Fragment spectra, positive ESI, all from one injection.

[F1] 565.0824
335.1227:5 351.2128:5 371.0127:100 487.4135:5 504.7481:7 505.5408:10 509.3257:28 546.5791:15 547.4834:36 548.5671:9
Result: Tentatively dTDP-D-glucose, Cc1cn(C2CC(O)C(COP(=O)(O)OP(=O)(O)OC3OC(CO)C(O)C(O)C3O)O2)c(=O)[nH]c1=O or a related isomer (C16H26N2O16P2, [M+H]+). Retention 37.5 min.
Ranked candidates for C16H26N2O16P2 [M+H]+: dTDP-D-glucose, Cc1cn(C2CC(O)C(COP(=O)(O)OP(=O)(O)OC3OC(CO)C(O)C(O)C3O)O2)c(=O)[nH]c1=O 0.58 | none of these 0.42

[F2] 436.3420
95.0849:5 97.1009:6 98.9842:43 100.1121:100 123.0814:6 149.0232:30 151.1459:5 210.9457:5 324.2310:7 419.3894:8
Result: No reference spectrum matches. Formula: undetermined. Fragments with one fitting formula: 100.1121 C6H14N+, 97.1009 C7H13+, 95.0849 C7H11+. Retention 37.5 min.

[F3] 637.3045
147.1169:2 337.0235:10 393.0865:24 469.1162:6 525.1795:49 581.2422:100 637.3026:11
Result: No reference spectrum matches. Formula candidates: C28H46N4NaO11+ (97% of fragment height). Neutral losses: C4H8 to 581.2422. Retention 37.6 min.

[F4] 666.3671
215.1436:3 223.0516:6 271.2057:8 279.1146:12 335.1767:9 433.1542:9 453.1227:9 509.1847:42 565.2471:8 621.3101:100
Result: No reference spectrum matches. Formula candidates: C35H58NO7P2+ (100% of fragment height). Neutral losses: C2H7N to 621.3101. Retention 37.6 min.

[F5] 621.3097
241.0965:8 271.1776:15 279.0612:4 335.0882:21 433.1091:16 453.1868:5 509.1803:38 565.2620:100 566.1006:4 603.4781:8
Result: The ion is C33H51O7P2+. A better scan would help confirm this. Retention 37.7 min.

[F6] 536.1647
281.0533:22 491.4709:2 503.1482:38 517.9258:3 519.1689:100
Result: Reads as siloxane background ion. A better scan would help confirm this. Retention 38.0 min.

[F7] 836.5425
95.0856:18[C7H11+] 184.0731:33[C5H15NO4P+] 207.9979:60 219.1741:52[C15H23O+] 220.1771:22 308.1240:31 341.3050:22[C21H41O3+] 364.1868:23[C16H31NO6P+] 651.5338:100 748.4940:19[C42H71NO8P+ (loss of C4H8O2)]
Result: Likely the lipid PS 40:6 (C46H78NO10P, [M+H]+). Retention 38.2 min.

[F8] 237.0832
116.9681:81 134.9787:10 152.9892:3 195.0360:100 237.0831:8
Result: Probably not a sample metabolite as such: calcium adduct ion, CaC8H21O3S+. Retention 38.3 min.

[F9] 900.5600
616.3119:8[C26H51NO13P+] 715.7681:17 756.6647:7 792.3000:8 813.4542:100[C42H70O13P+ (loss of C5H13N)] 814.5590:13[C44H81NO10P+ (loss of C3H2O3)] 815.6079:29 841.6771:9 842.5891:11 882.6294:18
Result: Best ion formula, uncertain: C47H83NO13P+. Another ion of the same compound would help confirm this. Retention 38.4 min.

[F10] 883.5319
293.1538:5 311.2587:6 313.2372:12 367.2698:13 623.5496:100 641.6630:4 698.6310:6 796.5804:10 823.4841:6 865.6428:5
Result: The ion is C47H80O13P+. A better scan would help confirm this. Retention 38.6 min.

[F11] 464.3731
96.9788:21 97.0642:54[C6H9O+] 100.1120:100[C6H14N+] 123.0799:44[C8H11O+] 149.0233:59[C8H5O3+] 171.1362:55 205.1106:28[C12H15NO2+•] 333.9587:26 412.0924:29
Result: Best ion formula, uncertain: C28H50NO4+. Retention 38.6 min.

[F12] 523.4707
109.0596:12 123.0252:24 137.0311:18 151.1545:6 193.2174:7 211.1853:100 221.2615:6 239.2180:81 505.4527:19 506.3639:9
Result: The ion is C33H63O4+. A better scan would help confirm this. Retention 38.7 min.

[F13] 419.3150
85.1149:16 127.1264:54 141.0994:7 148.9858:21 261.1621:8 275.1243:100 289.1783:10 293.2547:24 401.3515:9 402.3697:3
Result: The ion is C26H43O4+. A better scan would help confirm this. Some main peaks are unassigned, so the spectrum may be mixed. Retention 38.7 min.

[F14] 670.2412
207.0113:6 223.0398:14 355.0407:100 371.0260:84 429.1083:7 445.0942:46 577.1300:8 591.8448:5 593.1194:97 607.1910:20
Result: Reads as siloxane background ion. A better scan would help confirm this. Retention 38.8 min.

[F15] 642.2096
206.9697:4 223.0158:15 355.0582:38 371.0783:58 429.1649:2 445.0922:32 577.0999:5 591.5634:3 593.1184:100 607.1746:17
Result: Reads as siloxane background ion. A better scan would help confirm this. Retention 38.8 min.

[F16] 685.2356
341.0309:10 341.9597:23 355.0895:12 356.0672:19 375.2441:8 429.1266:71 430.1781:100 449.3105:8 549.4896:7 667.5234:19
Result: Reads as siloxane background ion. A better scan would help confirm this. Retention 38.9 min.

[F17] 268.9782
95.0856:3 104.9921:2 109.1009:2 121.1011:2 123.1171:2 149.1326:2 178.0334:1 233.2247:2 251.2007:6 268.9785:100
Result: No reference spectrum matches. Formula: undetermined. Retention 39.0 min.

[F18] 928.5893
286.9384:29 287.8936:6 623.5266:100[C38H71O6+] 624.1758:4 664.5477:4 883.6593:5 910.5785:4
Result: Best ion formula, uncertain: C49H87NO13P+. A better scan would help confirm this. Retention 39.3 min.

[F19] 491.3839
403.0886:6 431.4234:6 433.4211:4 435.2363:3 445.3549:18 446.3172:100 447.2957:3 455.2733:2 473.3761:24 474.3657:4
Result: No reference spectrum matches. Formula candidates: C27H56O5P+ (32% of fragment height). Retention 39.3 min.

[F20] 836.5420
91.0541:13[C7H7+] 95.0856:20[C7H11+] 117.0700:11[C9H9+] 119.0854:12[C9H11+] 131.0854:14[C10H11+] 184.0731:34[C5H15NO4P+] 207.9977:49 341.3051:22[C21H41O3+] 651.5332:100 748.4933:14[C42H71NO8P+ (loss of C4H8O2)]
Result: The ion is C46H79NO10P+. Class: Glycerophospholipids. Retention 39.3 min.

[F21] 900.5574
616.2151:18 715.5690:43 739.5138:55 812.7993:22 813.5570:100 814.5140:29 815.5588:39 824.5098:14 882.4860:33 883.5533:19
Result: Best ion formula, uncertain: C47H83NO13P+. Another ion of the same compound would help confirm this. Retention 39.5 min.

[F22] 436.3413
98.9843:56 100.1121:100 131.1555:5 149.0232:39[C8H5O3+] 167.0326:6 210.9512:8 251.0462:10 259.2829:6 324.2893:6[C20H38NO2+] 363.9160:5
Result: Best ion formula, uncertain: C26H46NO4+. Another ion of the same compound would help confirm this. Retention 39.5 min.

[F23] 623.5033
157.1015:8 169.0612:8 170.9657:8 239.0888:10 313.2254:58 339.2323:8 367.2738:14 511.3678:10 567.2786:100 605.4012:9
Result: The ion is C41H67O4+. A better scan would help confirm this. Some main peaks are unassigned, so the spectrum may be mixed. Retention 39.6 min.

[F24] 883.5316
95.0857:12[C7H11+] 265.0090:8[C6H11NaO8P+] 269.2249:10 283.0190:100[C6H13NaO9P+] 284.0219:30 285.0231:20 311.2372:23[C22H31O+] 313.2737:36[C19H37O3+] 367.2630:18[C25H35O2+] 796.4895:13
Result: A weak lead: PI 36:3, C45H81O13P, [M+Na]+. Retention 39.7 min.

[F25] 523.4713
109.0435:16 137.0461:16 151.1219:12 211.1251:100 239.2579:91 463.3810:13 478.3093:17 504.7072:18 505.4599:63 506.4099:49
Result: The ion is C33H63O4+. A better scan would help confirm this. Retention 39.8 min.

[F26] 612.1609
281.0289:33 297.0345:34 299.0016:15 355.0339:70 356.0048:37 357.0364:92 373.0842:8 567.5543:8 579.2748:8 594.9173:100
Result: Reads as siloxane background ion. A better scan would help confirm this. Retention 39.8 min.

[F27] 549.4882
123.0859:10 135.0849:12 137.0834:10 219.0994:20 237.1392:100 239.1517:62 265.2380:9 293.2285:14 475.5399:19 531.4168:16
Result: The ion is C35H65O4+. A better scan would help confirm this. Retention 39.9 min.

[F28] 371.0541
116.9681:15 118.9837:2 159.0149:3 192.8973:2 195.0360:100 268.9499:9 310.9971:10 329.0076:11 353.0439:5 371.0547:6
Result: Reads as metal adduct ion. Retention 40.1 min.

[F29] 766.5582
95.0856:4 109.1012:3 123.1168:3 184.0732:5[C5H15NO4P+] 198.9739:27 237.2208:6[C16H29O+] 239.2367:5[C16H31O+] 311.2580:8[C19H35O3+] 313.2735:6[C19H37O3+] 549.4869:100[C35H65O4+]
Result: Best ion formula, uncertain: C40H81NO10P+. Retention 40.1 min.

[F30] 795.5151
184.0731:21[C9H12O4+•] 269.2262:23[C20H29+] 293.2262:38[C22H29+] 311.2370:76[C22H31O+] 313.2738:100[C19H37O3+] 367.2618:83 385.2743:18[C25H37O3+] 457.2324:25 459.2476:33 623.5028:52
Result: Ion C44H76O10P+, likely [M+H-H2O]+ of C44H77O11P; structure open. Class: Glycerophospholipids. Retention 40.2 min.

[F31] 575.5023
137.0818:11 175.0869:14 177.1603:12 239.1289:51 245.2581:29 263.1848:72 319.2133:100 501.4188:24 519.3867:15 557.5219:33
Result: The ion is C37H67O4+. A better scan would help confirm this. Retention 40.2 min.

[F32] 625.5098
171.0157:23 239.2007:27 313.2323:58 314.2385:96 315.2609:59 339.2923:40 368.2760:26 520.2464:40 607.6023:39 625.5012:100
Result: Best ion formula, uncertain: C41H67O4+. What was isolated is the M+2 isotope of that ion. Retention 40.3 min.

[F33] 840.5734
91.0543:7[C7H7+] 95.0857:14[C7H11+] 109.1013:10[C8H13+] 119.0855:8[C9H11+] 131.0856:9[C10H11+] 198.9741:74 313.2738:21[C19H37O3+] 385.2745:8[C25H37O3+] 623.5032:100 655.5640:15[C43H75O4+]
Result: Best ion formula, uncertain: C46H83NO10P+. Retention 40.4 min.

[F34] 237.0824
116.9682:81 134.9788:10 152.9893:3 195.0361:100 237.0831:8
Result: Probably not a sample metabolite as such: calcium adduct ion, CaC8H21O3S+. Retention 40.5 min.

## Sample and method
Organism or sample type: Mus musculus
MS platform: LTQ Orbitrap Velos Pro
Study design: Lipidomics of mouse lung after infection with wild-type or mutant H7N9 influenza virus, compared with mock inoculation. Lungs were collected at 1, 2, 4 and 7 days after infection with about 5 biological replicates per group.
Time: 1 days
Method: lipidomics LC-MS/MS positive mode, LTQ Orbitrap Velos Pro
Treatment: mock inoculation (PBS)
Material: lung
Dataset: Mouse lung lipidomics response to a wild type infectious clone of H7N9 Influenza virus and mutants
Keywords: omics, lipidomics, H7N9
MassIVE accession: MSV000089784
